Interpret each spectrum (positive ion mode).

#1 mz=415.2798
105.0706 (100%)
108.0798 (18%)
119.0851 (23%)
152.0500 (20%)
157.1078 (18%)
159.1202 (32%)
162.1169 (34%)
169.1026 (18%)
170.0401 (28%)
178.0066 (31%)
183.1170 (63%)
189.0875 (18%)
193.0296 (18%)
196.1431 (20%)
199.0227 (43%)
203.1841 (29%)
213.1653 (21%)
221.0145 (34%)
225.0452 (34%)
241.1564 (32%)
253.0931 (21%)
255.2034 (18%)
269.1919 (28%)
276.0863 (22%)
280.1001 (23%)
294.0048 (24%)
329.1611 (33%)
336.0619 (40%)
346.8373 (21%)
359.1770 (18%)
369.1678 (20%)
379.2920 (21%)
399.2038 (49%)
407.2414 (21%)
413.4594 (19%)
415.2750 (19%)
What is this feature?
Ion formula probably C24H40NaO4+. May be an in-source fragment. Much of the strong signal is not assigned to this ion. Retention time: 7.4 min. Energy setting: 15.

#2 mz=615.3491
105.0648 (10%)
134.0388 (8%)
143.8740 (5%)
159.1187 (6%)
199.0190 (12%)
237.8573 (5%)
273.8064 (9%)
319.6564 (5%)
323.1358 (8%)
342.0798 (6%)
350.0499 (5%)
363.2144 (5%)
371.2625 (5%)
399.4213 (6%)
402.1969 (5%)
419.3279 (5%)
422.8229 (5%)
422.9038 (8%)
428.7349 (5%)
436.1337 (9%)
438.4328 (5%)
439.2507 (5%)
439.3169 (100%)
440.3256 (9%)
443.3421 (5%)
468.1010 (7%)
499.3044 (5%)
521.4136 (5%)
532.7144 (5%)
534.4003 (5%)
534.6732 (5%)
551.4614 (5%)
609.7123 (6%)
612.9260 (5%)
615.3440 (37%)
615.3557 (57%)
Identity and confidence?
Precursor loses C6H8O6 to 439.3169. Small ions: 105.0648 C3H9N2O2+. Retention time: 7.7 min. Energy setting: 15.

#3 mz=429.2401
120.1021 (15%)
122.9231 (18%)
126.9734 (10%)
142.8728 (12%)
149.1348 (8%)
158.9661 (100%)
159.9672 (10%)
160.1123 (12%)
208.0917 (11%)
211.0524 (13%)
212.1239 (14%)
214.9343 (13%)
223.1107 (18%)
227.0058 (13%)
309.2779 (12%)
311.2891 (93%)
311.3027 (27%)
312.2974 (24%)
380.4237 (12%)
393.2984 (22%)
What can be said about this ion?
Small ions: 160.1123 C11H14N+, 120.1021 C5H14NO2+. Retention time: 10.7 min. Energy setting: 15.

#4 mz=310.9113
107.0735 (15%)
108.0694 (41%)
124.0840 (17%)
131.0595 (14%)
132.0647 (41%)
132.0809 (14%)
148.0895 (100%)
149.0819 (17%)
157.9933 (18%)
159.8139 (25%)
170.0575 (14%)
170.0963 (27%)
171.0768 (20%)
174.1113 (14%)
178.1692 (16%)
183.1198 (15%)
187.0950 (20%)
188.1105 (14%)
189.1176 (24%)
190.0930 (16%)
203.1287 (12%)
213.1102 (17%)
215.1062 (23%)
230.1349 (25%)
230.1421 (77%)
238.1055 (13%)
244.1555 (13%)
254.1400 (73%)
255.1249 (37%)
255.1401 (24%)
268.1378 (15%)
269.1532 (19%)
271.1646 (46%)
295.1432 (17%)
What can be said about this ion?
No confident match or formula. The spectrum may be mixed. Retention time: 13.3 min. Energy setting: 15.

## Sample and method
Mass spectrometer: Waters SYNAPT G2-S
